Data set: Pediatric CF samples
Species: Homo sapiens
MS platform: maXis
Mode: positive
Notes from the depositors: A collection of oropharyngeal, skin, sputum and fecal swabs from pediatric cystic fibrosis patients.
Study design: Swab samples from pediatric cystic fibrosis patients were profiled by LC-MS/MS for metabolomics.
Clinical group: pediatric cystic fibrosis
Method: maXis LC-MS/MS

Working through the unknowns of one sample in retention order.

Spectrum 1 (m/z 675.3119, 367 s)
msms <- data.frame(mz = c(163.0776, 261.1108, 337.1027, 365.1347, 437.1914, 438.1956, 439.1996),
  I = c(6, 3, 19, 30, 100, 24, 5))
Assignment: No confident match or formula.

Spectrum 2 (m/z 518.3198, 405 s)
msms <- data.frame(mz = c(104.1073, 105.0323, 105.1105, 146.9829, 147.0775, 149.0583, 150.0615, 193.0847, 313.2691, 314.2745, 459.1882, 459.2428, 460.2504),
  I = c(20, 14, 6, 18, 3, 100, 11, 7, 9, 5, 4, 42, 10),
  annotation = c("C5H14NO+", "C7H5O+", NA, "C4H4O4P+", NA, "C9H9O2+", NA, "C11H13O3+", NA, NA, NA, NA, NA))
Assignment: Likely the lipid LPC 16:0 (C24H50NO7P, [M+Na]+). A better scan would help confirm this.

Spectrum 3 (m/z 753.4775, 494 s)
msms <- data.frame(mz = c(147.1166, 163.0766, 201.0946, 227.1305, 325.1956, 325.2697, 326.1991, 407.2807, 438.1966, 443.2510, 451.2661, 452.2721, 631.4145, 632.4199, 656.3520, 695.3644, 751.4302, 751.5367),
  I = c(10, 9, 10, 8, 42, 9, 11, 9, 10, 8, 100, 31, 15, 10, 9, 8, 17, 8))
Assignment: Low-mass fragments fit 147.1166 C11H15+.

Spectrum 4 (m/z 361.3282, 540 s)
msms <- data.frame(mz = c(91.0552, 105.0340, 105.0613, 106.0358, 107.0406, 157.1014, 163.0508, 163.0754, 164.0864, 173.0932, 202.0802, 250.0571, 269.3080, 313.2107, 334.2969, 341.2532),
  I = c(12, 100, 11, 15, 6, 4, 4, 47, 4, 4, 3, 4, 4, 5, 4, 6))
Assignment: Candidate ion formulas, none certain: C21H45O4+ 0.18.

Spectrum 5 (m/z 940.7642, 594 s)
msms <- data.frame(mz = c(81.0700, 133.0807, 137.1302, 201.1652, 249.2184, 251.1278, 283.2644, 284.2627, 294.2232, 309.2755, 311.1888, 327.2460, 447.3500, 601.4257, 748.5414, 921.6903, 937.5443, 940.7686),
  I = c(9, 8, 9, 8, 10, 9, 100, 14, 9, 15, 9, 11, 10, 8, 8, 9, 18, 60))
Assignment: Low-mass fragments fit 81.0700 C6H9+.

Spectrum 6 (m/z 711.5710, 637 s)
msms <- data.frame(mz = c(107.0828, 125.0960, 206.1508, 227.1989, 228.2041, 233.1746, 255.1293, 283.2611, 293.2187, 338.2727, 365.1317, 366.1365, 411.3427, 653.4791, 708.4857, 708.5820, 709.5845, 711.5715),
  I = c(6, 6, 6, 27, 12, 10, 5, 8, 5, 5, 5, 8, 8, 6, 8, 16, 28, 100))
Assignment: Low-mass fragments fit 125.0960 C8H13O+.

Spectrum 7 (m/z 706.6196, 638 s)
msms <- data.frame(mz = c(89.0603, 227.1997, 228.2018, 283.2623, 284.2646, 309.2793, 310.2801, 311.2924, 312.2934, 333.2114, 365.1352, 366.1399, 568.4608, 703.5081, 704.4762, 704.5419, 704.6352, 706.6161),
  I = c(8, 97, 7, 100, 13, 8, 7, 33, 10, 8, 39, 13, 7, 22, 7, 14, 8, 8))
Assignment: Low-mass fragments fit 89.0603 C4H9O2+.

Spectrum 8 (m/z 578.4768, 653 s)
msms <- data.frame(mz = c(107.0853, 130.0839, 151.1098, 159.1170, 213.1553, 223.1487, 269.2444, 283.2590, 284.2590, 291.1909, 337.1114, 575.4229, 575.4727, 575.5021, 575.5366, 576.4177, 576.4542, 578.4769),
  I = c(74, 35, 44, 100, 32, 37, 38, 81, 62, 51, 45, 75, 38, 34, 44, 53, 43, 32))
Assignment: Tentative composition C35H64NO5+. Much of the strong signal is not assigned to this ion.

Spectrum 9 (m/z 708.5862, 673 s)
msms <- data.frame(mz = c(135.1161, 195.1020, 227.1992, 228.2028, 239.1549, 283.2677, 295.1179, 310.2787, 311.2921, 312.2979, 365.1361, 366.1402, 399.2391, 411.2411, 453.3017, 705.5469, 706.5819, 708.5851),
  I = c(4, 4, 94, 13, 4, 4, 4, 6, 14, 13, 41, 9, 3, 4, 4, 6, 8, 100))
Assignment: Candidate ion formulas, none certain: C39H83NO7P+ 0.22.

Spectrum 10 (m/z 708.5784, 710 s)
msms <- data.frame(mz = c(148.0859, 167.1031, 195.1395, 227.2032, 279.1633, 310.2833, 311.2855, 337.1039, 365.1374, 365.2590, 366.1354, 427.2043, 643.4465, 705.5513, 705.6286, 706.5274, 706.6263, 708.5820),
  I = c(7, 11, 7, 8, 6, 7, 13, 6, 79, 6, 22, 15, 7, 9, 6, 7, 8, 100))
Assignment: Low-mass fragments fit 148.0859 C8H10N3+.

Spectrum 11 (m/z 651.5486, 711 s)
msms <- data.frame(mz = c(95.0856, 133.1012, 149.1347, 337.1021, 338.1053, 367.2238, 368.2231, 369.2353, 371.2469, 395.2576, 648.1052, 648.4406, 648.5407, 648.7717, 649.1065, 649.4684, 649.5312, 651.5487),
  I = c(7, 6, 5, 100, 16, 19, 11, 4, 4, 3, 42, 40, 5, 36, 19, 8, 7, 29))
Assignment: Low-mass fragments fit 133.1012 C10H13+, 95.0856 C7H11+.

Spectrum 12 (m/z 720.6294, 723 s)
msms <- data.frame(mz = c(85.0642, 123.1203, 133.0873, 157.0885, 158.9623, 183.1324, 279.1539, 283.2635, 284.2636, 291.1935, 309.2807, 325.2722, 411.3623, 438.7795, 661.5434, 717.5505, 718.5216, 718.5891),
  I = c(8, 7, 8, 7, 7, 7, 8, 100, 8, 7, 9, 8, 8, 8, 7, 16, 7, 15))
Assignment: Not annotated.

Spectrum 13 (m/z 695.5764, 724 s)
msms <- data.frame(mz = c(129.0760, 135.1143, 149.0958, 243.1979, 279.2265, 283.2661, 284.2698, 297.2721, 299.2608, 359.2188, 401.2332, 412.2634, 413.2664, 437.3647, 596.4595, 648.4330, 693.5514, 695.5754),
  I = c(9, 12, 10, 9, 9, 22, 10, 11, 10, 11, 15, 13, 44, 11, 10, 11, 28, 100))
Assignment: Low-mass fragments fit 149.0958 C10H13O+.

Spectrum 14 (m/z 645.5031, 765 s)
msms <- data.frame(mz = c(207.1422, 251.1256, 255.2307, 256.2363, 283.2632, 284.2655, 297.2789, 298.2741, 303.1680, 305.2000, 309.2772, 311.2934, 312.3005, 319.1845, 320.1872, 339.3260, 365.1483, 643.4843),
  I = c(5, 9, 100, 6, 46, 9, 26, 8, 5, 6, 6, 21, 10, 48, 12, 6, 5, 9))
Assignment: Candidate ion formulas, none certain: C35H69N2O8+ 0.42.

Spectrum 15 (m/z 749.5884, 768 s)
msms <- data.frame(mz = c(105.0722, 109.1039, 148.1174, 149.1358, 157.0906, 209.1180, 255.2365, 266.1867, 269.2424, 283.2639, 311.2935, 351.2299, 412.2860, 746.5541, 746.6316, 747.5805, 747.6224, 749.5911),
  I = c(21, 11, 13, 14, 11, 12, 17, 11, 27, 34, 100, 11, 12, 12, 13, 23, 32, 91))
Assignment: Unknown.
